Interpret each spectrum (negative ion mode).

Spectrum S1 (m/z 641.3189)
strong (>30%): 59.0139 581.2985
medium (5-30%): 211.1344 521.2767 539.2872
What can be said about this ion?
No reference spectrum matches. Candidate ion formulas, none certain: C32H49O13- 0.80; C33H45N4O9- 0.13. Assuming C32H49O13-: fragment formulas: 581.2985 C30H45O11-, 539.2872 C28H43O10-, 521.2767 C28H41O9-, 211.1344 C12H19O3-, 59.0139 C2H3O2-. Precursor loses C2H4O2 to 581.2985. Energy setting: 27.5.

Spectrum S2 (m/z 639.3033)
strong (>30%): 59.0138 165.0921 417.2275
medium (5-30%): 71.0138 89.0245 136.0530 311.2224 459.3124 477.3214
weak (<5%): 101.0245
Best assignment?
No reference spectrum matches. Candidate ion formulas, none certain: C32H47O13- 0.64. Assuming C32H47O13-: main product ions: 477.3214 C28H45O6-, 459.3124 C28H43O5-, 417.2275 C24H33O6-, 311.2224 C18H31O4-, 165.0921 C10H13O2-, 101.0245 C4H5O3-, 89.0245 C3H5O3-, 71.0138 C3H3O2-, 59.0138 C2H3O2-. Energy setting: 27.5.

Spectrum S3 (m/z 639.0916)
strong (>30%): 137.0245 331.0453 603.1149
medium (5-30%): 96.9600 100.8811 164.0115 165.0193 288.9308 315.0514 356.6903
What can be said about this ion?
Best ion formula, uncertain: C31H24ClO13-. Confidence 0.51. Energy setting: 27.5.
Candidates for C31H25ClO13 [M-H]-, with the chance of each: 0.20 COC(=O)C12Oc3c(c(O)c(Cl)c4c3C3C(O)C5C(=O)c6c(O)ccc(O)c6C(=O)C5(C4)C4OC34C)C(O)=C1C(=O)CCC2O | 0.80 something else
Peak formulas, by exact mass: 603.1149 = C31H23O13- loss of HCl | 331.0453 = C16H11O8- | 315.0514 = C16H11O7- | 165.0193 = C8H5O4- | 137.0245 = C7H5O3-

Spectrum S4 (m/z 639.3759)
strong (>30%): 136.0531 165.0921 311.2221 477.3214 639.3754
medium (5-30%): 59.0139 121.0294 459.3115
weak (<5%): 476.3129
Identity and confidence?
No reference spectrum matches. Candidate ion formulas, none certain: C34H55O11- 0.71. Top candidate: [M-H]- of C34H56O11. Assuming C34H55O11-: peaks explained: 477.3214 C28H45O6-, 459.3115 C28H43O5-, 311.2221 C18H31O4-, 165.0921 C10H13O2-, 121.0294 C7H5O2-, 59.0139 C2H3O2-. Precursor loses C6H12O6 to 459.3115. Energy setting: 27.5.

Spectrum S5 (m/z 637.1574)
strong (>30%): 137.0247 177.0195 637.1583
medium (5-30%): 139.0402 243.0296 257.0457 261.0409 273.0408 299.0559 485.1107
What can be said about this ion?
Best ion formula, uncertain: C32H29O14-. Confidence 0.87. Energy setting: 27.5.
Peak formulas, by exact mass: 637.1583 = precursor | 485.1107 = C24H21O11- | 299.0559 = C16H11O6- | 273.0408 = C14H9O6- | 261.0409 = C13H9O6- | 257.0457 = C14H9O5- | 243.0296 = C13H7O5- | 177.0195 = C9H5O4- | 139.0402 = C7H7O3- | 137.0247 = C7H5O3-

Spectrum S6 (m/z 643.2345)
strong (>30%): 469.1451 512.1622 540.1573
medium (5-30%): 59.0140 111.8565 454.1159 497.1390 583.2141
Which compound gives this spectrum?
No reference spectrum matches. Candidate ion formulas, none certain: C40H35O8- 0.80. Top candidate: [M-H]- of C40H36O8. Assuming C40H35O8-: peaks explained: 583.2141 C38H31O6-, 497.1390 C33H21O5-, 469.1451 C32H21O4-, 59.0140 C2H3O2-. Precursor loses C2H4O2 to 583.2141. Energy setting: 27.5.

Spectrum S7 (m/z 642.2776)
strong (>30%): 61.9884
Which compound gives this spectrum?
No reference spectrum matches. Candidate ion formulas, none certain: C30H44NO14- 0.66. Energy setting: 27.5.

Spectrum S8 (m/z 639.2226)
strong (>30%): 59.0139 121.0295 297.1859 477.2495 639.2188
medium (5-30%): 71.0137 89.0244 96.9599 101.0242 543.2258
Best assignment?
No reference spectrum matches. No formula scored well. Small ions: 101.0242 C4H5O3-, 89.0244 C3H5O3-, 71.0137 C3H3O2-, 59.0139 C2H3O2-. Energy setting: 27.5.

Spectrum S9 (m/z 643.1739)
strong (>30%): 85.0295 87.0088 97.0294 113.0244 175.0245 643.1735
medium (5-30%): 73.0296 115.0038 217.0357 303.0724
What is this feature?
[M-H]- of C24H36O20; a weak lead is CC1OC(O)C(OC2OC(C(=O)O)C(OC3OC(C)C(O)C(O)C3OC3OC(C(=O)O)=CC(O)C3O)C(O)C2O)C(O)C1O or something close to it. Class: Organooxygen compounds. Confidence 0.52. Energy setting: 27.5.
Candidates for C24H36O20 [M-H]-, with the chance of each: 0.34 CC1OC(O)C(OC2OC(C(=O)O)C(OC3OC(C)C(O)C(O)C3OC3OC(C(=O)O)=CC(O)C3O)C(O)C2O)C(O)C1O | 0.66 something else
Peak formulas, by exact mass: 643.1735 = precursor | 303.0724 = C12H15O9- | 217.0357 = C8H9O7- | 175.0245 = C6H7O6- | 115.0038 = C4H3O4- | 113.0244 = C5H5O3- | 97.0294 = C5H5O2- | 87.0088 = C3H3O3- | 85.0295 = C4H5O2- | 73.0296 = C3H5O2-

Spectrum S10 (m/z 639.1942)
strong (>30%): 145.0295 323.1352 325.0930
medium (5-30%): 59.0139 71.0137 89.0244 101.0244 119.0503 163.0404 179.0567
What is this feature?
Best ion formula, uncertain: C29H35O16-. Confidence 0.84. Energy setting: 27.5.
Candidates, with the chance of each: 0.09 COC(=O)C1=COC(OC2OC(CO)C(O)C(O)C2O)C2C1C(OC(=O)C=Cc1ccc(O)cc1)CC2(C)OC(C)=O as [M+HCOO]- | 0.04 CC(=O)CC1OC(OC2(CO)OC(COC(=O)C=Cc3ccc(O)cc3)C(OC(C)=O)C2O)C(O)C(OC(C)=O)C1OC(C)=O as [M-H]- | 0.87 something else
Peak formulas, by exact mass: 325.0930 = C15H17O8- | 323.1352 = C13H23O9- | 179.0567 = C6H11O6- | 163.0404 = C9H7O3- | 145.0295 = C9H5O2- | 119.0503 = C8H7O- | 101.0244 = C4H5O3- | 89.0244 = C3H5O3- | 71.0137 = C3H3O2- | 59.0139 = C2H3O2-

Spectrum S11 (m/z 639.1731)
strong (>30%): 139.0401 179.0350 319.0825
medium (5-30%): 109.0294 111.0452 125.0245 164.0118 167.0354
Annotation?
The ion at 319.0825 would be the monomer if this is a proton-bound dimer. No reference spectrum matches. Candidate ion formulas, none certain: C32H31O14- 0.68. Top candidate: [M-H]- of C32H32O14. Assuming C32H31O14-: fragments: 319.0825 C16H15O7-, 179.0350 C9H7O4-, 167.0354 C8H7O4-, 139.0401 C7H7O3-, 125.0245 C6H5O3-, 111.0452 C6H7O2-, 109.0294 C6H5O2-. Energy setting: 27.5.

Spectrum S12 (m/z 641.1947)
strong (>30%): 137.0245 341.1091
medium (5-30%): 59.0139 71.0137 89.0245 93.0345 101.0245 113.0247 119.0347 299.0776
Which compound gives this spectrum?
Best ion formula, uncertain: C25H37O19-. Confidence 0.64. Energy setting: 27.5.
Peak formulas, by exact mass: 341.1091 = C12H21O11- | 299.0776 = C13H15O8- | 137.0245 = C7H5O3- | 119.0347 = C4H7O4- | 113.0247 = C5H5O3- | 101.0245 = C4H5O3- | 93.0345 = C6H5O- | 89.0245 = C3H5O3- | 71.0137 = C3H3O2- | 59.0139 = C2H3O2-

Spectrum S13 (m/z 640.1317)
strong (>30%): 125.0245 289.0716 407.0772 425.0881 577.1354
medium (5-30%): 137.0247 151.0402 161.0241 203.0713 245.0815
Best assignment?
Best ion formula, uncertain: C30H26NO15-. Confidence 0.77. Energy setting: 27.5.
Peak formulas, by exact mass: 425.0881 = C22H17O9- | 407.0772 = C22H15O8- | 289.0716 = C15H13O6- | 245.0815 = C14H13O4- | 203.0713 = C12H11O3- | 161.0241 = C9H5O3- | 151.0402 = C8H7O3- | 137.0247 = C7H5O3- | 125.0245 = C6H5O3-

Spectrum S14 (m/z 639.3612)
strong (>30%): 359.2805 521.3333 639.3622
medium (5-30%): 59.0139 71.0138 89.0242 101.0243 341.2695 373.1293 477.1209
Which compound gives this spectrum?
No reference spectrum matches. Candidate ion formulas, none certain: C31H51N4O10- 0.27. Small ions: 101.0243 C4H5O3-, 89.0242 C3H5O3-, 71.0138 C3H3O2-, 59.0139 C2H3O2-. Energy setting: 27.5.

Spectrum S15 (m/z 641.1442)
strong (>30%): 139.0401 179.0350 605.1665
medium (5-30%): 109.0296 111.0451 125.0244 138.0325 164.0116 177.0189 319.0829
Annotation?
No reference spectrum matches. No formula scored well. Small ions: 139.0401 C7H7O3-, 125.0244 C6H5O3-, 111.0451 C6H7O2-, 109.0296 C6H5O2-. Energy setting: 27.5.

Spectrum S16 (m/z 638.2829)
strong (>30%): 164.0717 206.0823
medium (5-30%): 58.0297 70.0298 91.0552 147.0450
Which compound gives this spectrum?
Best ion formula, uncertain: C31H44NO13-. Confidence 0.66. Energy setting: 27.5.
Peak formulas, by exact mass: 206.0823 = C11H12NO3- | 164.0717 = C9H10NO2- | 147.0450 = C9H7O2- | 91.0552 = C7H7- | 70.0298 = C3H4NO- | 58.0297 = C2H4NO-

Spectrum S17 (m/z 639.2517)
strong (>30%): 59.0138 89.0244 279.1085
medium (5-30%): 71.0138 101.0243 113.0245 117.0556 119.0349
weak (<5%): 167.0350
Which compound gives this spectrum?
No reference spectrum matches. Candidate ion formulas, none certain: C27H43O17- 0.80; C28H47O12S2- 0.15. Assuming C27H43O17-: main product ions: 279.1085 C11H19O8-, 167.0350 C8H7O4-, 119.0349 C4H7O4-, 117.0556 C5H9O3-, 113.0245 C5H5O3-, 101.0243 C4H5O3-, 89.0244 C3H5O3-, 71.0138 C3H3O2-, 59.0138 C2H3O2-. Energy setting: 27.5.

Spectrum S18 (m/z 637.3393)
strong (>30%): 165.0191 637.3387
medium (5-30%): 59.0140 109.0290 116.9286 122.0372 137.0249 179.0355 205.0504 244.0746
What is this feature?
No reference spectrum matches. No formula scored well. Small ions: 165.0191 C8H5O4-, 59.0140 C2H3O2-. Energy setting: 27.5.

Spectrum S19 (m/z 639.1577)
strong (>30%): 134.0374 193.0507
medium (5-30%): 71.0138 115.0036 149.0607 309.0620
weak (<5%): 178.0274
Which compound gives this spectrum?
Best ion formula, uncertain: C28H31O17-. Confidence 0.69. Energy setting: 27.5.
Peak formulas, by exact mass: 309.0620 = C14H13O8- | 193.0507 = C10H9O4- | 149.0607 = C9H9O2- | 134.0374 = C8H6O2-• | 115.0036 = C4H3O4- | 71.0138 = C3H3O2-

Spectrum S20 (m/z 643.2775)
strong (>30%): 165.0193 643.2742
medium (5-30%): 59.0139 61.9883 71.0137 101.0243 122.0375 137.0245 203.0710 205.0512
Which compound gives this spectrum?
Best ion formula, uncertain: C34H43O12-. Confidence 0.85. Energy setting: 27.5.
Peak formulas, by exact mass: 643.2742 = precursor | 205.0512 = C11H9O4- | 203.0710 = C12H11O3- | 165.0193 = C8H5O4- | 137.0245 = C7H5O3- | 122.0375 = C7H6O2-• | 101.0243 = C4H5O3- | 71.0137 = C3H3O2- | 59.0139 = C2H3O2-

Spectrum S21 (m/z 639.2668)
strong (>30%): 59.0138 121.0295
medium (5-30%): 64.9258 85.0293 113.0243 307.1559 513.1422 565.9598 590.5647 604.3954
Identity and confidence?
Best ion formula, uncertain: C31H43O14-. Confidence 0.81. Energy setting: 27.5.
Peak formulas, by exact mass: 307.1559 = C17H23O5- | 121.0295 = C7H5O2- | 113.0243 = C5H5O3- | 85.0293 = C4H5O2- | 59.0138 = C2H3O2-

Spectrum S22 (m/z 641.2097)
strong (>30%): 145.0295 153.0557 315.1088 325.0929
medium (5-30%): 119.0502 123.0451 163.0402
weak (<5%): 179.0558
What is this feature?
Best ion formula, uncertain: C29H37O16-. Confidence 0.61. Energy setting: 27.5.
Peak formulas, by exact mass: 325.0929 = C15H17O8- | 315.1088 = C14H19O8- | 179.0558 = C6H11O6- | 163.0402 = C9H7O3- | 153.0557 = C8H9O3- | 145.0295 = C9H5O2- | 123.0451 = C7H7O2- | 119.0502 = C8H7O-

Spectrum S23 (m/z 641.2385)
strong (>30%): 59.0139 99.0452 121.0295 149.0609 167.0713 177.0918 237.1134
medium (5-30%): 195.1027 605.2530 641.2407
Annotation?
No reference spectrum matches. Candidate ion formulas, none certain: C37H37O10- 0.61. Top candidate: [M-H]- of C37H38O10. Assuming C37H37O10-: fragments: 237.1134 C13H17O4-, 195.1027 C11H15O3-, 177.0918 C11H13O2-, 167.0713 C9H11O3-, 149.0609 C9H9O2-, 121.0295 C7H5O2-, 99.0452 C5H7O2-, 59.0139 C2H3O2-. Energy setting: 27.5.

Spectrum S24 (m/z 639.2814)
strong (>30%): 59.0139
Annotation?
Best ion formula, uncertain: C35H43O11-. Confidence 0.52. Energy setting: 27.5.
Peak formulas, by exact mass: 59.0139 = C2H3O2-

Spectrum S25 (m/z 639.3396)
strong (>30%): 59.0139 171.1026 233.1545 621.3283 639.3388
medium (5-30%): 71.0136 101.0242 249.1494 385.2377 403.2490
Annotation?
Best ion formula, uncertain: C33H51O12-. Confidence 0.63. Energy setting: 27.5.
Peak formulas, by exact mass: 639.3388 = precursor | 621.3283 = C33H49O11- loss of H2O | 403.2490 = C24H35O5- | 385.2377 = C24H33O4- | 249.1494 = C15H21O3- | 233.1545 = C15H21O2- | 171.1026 = C9H15O3- | 101.0242 = C4H5O3- | 71.0136 = C3H3O2- | 59.0139 = C2H3O2-

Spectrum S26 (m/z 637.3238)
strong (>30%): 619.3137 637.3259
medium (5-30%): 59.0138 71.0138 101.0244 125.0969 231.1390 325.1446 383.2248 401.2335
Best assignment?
Best ion formula, uncertain: C33H49O12-. Confidence 0.56. Energy setting: 27.5.
Peak formulas, by exact mass: 637.3259 = precursor | 619.3137 = C33H47O11- loss of H2O | 401.2335 = C24H33O5- | 325.1446 = C20H21O4- | 231.1390 = C15H19O2- | 125.0969 = C8H13O- | 101.0244 = C4H5O3- | 71.0138 = C3H3O2- | 59.0138 = C2H3O2-

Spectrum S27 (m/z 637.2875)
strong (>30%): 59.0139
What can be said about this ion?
Best ion formula, uncertain: C32H45O13-. Confidence 0.51. Energy setting: 27.5.
Peak formulas, by exact mass: 59.0139 = C2H3O2-

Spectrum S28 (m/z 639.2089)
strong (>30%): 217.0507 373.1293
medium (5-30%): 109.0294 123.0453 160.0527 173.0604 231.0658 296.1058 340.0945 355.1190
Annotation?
Best ion formula, uncertain: C33H35O13-. Confidence 0.61. Energy setting: 27.5.
Peak formulas, by exact mass: 373.1293 = C20H21O7- | 355.1190 = C20H19O6- | 296.1058 = C18H16O4-• | 231.0658 = C13H11O4- | 217.0507 = C12H9O4- | 173.0604 = C11H9O2- | 160.0527 = C10H8O2-• | 123.0453 = C7H7O2- | 109.0294 = C6H5O2-

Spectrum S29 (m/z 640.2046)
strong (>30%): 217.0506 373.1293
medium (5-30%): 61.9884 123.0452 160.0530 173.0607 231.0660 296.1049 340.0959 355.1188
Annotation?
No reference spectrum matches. Candidate ion formulas, none certain: C32H34NO13- 0.54. Assuming C32H34NO13-: assigned ions: 373.1293 C20H21O7-, 355.1188 C20H19O6-, 231.0660 C13H11O4-, 217.0506 C12H9O4-, 173.0607 C11H9O2-, 123.0452 C7H7O2-. Energy setting: 27.5.

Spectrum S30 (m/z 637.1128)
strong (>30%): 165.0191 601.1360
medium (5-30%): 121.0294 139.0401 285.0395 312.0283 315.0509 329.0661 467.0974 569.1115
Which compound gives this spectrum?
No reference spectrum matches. No formula scored well. Precursor loses HCl to 601.1360. Small ions: 165.0191 C8H5O4-, 139.0401 C7H7O3-. Energy setting: 27.5.

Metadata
Species named by the depositors: Taxus wallichiana var. chinensis
Mass spectrometer: Q Exactive
Study: Reference metabolome of Taxus wallichiana var. chinensis, several tissues, redundant spectra removed
